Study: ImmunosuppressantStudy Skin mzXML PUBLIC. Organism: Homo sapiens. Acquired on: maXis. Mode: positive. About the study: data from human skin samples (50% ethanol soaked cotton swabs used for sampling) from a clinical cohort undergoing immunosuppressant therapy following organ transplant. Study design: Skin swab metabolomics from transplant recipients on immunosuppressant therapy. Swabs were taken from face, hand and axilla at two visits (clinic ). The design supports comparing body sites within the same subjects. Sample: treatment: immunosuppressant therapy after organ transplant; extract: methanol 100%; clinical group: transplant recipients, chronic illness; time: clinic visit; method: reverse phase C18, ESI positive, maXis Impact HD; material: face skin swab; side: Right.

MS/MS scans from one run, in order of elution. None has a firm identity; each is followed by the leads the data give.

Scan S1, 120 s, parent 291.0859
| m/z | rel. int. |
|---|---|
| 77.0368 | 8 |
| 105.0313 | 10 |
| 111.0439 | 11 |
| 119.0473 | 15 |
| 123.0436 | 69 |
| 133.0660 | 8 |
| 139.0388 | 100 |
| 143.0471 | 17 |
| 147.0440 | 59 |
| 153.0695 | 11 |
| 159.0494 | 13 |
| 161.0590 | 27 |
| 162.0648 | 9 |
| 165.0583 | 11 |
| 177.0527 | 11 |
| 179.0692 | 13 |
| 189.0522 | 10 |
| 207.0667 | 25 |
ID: Tentatively epicatechin, Oc1cc(O)c2c(c1)OC(c1ccc(O)c(O)c1)C(O)C2 or a related isomer (C15H14O6, [M+H]+). (p = 0.57).
Peaks:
  111.0439 = C6H7O2+ loss of C9H8O4
  123.0436 = C7H7O2+ loss of C8H8O4
  139.0388 = C7H7O3+ loss of C8H8O3
  147.0440 = C9H7O2+ loss of C6H8O4
  153.0695 = C12H9+ loss of C3H6O6
  161.0590 = C10H9O2+ loss of C5H6O4
  179.0692 = C10H11O3+ loss of C5H4O3
Ranked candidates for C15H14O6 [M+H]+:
  0.09 epicatechin, Oc1cc(O)c2c(c1)OC(c1ccc(O)c(O)c1)C(O)C2
  0.04 3`,4,4`,5,7-Pentahydroxyflavan, Oc1cc(O)c2c(c1)OC(c1ccc(O)c(O)c1)CC2O
  0.87 something else

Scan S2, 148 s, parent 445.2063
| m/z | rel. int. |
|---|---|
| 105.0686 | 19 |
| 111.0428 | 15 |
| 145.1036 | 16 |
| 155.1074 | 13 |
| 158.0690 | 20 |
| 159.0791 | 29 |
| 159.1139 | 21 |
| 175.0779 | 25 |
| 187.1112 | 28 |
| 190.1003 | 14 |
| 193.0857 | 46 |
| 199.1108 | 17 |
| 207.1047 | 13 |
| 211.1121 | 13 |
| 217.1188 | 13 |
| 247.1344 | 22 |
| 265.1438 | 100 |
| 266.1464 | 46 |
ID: Likely dihydrophaseic acid 4-O-glucoside, CC(C=CC1(O)C2(C)COC1(C)CC(OC1OC(CO)C(O)C(O)C1O)C2)=CC(=O)O or a close isomer (C21H32O10, [M+H]+). Class: Prenol lipids. (p = 0.85).
Peaks:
  155.1074 = C9H15O2+
  187.1112 = C13H15O+
  193.0857 = C11H13O3+
  199.1108 = C14H15O+
  211.1121 = C15H15O+
  247.1344 = C15H19O3+ loss of C6H14O7
  265.1438 = C15H21O4+ loss of C6H12O6
Ranked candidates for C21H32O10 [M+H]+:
  0.85 dihydrophaseic acid 4-O-glucoside, CC(C=CC1(O)C2(C)COC1(C)CC(OC1OC(CO)C(O)C(O)C1O)C2)=CC(=O)O
  0.15 something else

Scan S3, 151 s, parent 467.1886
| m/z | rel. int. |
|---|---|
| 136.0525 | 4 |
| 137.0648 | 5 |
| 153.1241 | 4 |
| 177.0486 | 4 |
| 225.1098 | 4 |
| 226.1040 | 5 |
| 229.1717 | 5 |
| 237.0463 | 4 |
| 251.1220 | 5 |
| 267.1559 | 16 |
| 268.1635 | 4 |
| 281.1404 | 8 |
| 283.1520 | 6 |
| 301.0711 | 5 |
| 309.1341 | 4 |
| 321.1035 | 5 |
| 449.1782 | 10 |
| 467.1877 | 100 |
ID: Ion formula probably C21H32NaO10+. This scan alone may not settle the call.

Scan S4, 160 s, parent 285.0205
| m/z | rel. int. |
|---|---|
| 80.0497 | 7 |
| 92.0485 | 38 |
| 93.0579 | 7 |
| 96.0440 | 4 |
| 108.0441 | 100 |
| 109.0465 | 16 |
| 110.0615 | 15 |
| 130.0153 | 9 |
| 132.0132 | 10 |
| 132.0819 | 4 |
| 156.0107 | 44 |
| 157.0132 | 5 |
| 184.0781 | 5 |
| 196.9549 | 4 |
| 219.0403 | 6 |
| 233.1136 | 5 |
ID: [M+H]+ of C10H9ClN4O2S, probably Sulfachloropyridazine, Nc1ccc(S(=O)(=O)Nc2ccc(Cl)nn2)cc1. (p = 0.86).
Peaks:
  80.0497 = C5H6N+
  92.0485 = C6H6N+ loss of C4H4ClN3O2S
  96.0440 = C5H6NO+ loss of C5H4ClN3OS
  108.0441 = C6H6NO+ loss of C4H4ClN3OS
  132.0819 = C9H10N+ loss of CClN3O2S
  156.0107 = C6H6NO2S+ loss of C4H4ClN3
Ranked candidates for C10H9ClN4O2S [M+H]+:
  0.86 Sulfachloropyridazine, Nc1ccc(S(=O)(=O)Nc2ccc(Cl)nn2)cc1
  0.05 Sulfaclozine, Nc1ccc(S(=O)(=O)Nc2cncc(Cl)n2)cc1
  0.09 something else

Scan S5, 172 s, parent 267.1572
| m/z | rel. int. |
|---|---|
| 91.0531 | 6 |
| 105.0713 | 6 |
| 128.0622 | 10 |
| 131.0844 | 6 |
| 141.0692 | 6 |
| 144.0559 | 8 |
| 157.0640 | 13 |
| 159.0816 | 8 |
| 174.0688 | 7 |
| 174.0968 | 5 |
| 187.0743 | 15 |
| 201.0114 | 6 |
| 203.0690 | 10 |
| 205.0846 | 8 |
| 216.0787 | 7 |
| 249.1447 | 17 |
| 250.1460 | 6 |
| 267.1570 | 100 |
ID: Formula: undetermined. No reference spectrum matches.

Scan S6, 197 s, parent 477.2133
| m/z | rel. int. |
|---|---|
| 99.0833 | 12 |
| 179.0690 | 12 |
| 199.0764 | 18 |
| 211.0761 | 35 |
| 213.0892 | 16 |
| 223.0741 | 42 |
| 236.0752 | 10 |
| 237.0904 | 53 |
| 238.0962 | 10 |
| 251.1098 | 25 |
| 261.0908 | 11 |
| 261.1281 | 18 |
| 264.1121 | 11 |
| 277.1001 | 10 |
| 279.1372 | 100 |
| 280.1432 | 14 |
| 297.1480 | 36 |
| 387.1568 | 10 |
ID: Ion formula probably C25H33O9+. (p = 0.55).
Peaks:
  199.0764 = C13H11O2+
  211.0761 = C14H11O2+
  223.0741 = C15H11O2+
  237.0904 = C16H13O2+
  261.0908 = C18H13O2+
  261.1281 = C19H17O+
  279.1372 = C19H19O2+ loss of C6H14O7
  297.1480 = C19H21O3+ loss of C6H12O6
  387.1568 = C25H23O4+ loss of H10O5
Ranked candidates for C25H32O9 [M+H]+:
  0.14 OCC1OC(OC2CCc3ccc(O)c(c3)-c3cc(ccc3O)CCC(O)C2)C(O)C(O)C1O
  0.86 something else

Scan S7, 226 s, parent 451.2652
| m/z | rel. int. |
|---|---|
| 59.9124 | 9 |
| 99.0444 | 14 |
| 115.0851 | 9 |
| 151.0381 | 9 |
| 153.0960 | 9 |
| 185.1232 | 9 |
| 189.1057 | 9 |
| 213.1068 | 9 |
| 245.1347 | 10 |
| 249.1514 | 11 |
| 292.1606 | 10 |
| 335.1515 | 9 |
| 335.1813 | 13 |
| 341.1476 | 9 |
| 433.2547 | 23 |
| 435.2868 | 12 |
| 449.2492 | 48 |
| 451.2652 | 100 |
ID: Mass differences fit H2O to 433.2547. Fragments with one fitting formula: 99.0444 C5H7O2+. Formula: undetermined. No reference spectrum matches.

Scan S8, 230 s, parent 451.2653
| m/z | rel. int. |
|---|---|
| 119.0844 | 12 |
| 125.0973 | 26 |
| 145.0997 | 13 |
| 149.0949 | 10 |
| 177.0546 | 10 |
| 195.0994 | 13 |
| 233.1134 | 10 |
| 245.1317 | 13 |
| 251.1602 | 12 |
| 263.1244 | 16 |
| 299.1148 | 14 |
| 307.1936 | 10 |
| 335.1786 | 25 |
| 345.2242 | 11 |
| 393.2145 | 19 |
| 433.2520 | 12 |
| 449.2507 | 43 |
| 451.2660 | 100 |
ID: Formula: undetermined. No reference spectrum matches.

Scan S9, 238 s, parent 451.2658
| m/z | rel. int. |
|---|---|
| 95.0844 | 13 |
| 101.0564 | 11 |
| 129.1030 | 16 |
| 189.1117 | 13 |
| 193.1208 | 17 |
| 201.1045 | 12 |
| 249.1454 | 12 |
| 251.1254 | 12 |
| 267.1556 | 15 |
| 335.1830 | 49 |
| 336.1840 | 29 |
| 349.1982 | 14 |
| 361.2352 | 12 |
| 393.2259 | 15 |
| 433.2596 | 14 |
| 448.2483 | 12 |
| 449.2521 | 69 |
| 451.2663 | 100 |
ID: Fragments with one fitting formula: 129.1030 C6H13N2O+. Formula: undetermined. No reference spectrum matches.

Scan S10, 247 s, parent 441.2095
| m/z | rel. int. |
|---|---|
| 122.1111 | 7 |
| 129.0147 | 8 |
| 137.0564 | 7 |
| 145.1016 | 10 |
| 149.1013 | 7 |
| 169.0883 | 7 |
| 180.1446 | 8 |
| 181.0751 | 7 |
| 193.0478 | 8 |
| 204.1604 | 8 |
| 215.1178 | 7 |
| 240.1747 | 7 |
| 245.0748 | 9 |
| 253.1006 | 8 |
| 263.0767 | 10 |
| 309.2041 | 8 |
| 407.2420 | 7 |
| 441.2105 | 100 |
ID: The ion is C20H34NaO9+. This ion alone may not settle the call.

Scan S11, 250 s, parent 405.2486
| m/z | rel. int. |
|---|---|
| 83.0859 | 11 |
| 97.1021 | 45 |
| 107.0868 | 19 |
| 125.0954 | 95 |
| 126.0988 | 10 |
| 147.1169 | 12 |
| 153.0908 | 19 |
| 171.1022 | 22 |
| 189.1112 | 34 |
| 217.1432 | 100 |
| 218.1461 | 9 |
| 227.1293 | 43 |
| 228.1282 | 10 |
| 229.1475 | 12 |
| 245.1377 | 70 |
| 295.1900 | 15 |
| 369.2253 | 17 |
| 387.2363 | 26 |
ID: Ion formula probably C20H37O8+.
Peaks:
  83.0859 = C6H11+
  97.1021 = C7H13+
  125.0954 = C8H13O+
  147.1169 = C11H15+
  153.0908 = C9H13O2+
  171.1022 = C9H15O3+
  189.1112 = C9H17O4+
  217.1432 = C11H21O4+ loss of C9H16O4
  227.1293 = C12H19O4+ loss of C8H18O4
  245.1377 = C12H21O5+ loss of C8H16O3
  295.1900 = C17H27O4+ loss of C3H10O4
  369.2253 = C20H33O6+ loss of 2 H2O
  387.2363 = C20H35O7+ loss of H2O

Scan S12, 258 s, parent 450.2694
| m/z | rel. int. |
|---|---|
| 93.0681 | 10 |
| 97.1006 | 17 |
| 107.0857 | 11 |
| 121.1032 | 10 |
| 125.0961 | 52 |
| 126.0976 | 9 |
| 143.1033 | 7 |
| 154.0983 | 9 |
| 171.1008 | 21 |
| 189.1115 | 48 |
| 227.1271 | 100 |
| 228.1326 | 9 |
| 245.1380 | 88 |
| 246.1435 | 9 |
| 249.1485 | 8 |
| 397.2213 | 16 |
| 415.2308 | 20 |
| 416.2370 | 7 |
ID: Ion formula probably C21H40NO9+.
Peaks:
  97.1006 = C7H13+
  107.0857 = C8H11+
  125.0961 = C8H13O+
  171.1008 = C9H15O3+
  189.1115 = C9H17O4+
  227.1271 = C12H19O4+
  245.1380 = C12H21O5+
  397.2213 = C21H33O7+ loss of 2 H2O + NH3
  415.2308 = C21H35O8+ loss of H2O + NH3

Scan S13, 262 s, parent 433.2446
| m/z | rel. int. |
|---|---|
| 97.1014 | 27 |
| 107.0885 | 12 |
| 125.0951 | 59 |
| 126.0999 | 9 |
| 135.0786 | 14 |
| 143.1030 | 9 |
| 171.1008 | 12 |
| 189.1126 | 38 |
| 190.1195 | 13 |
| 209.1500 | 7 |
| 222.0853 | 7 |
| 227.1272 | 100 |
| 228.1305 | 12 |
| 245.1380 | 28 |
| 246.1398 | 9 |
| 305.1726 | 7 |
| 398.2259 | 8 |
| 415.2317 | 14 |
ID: Reads as magnesium adduct ion (MgC18H39N3O5S+). (p = 0.54)

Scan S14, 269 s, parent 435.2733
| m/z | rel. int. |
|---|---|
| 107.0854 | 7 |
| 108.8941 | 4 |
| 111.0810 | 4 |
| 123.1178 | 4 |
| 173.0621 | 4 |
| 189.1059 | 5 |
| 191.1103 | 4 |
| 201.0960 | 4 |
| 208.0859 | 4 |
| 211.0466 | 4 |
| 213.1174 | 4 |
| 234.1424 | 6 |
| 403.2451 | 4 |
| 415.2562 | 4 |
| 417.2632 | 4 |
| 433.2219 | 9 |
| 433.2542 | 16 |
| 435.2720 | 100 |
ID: Ion formula probably C25H39O6+.

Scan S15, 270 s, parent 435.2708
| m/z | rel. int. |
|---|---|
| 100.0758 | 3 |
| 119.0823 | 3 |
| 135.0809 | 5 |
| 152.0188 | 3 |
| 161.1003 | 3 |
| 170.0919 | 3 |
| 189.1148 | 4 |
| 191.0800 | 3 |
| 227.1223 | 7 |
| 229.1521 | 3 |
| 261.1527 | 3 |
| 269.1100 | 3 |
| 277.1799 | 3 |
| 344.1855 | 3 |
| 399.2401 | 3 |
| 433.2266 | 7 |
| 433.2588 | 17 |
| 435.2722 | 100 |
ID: Fragments with one fitting formula: 170.0919 C7H12N3O2+, 135.0809 C9H11O+. Formula: undetermined. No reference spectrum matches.
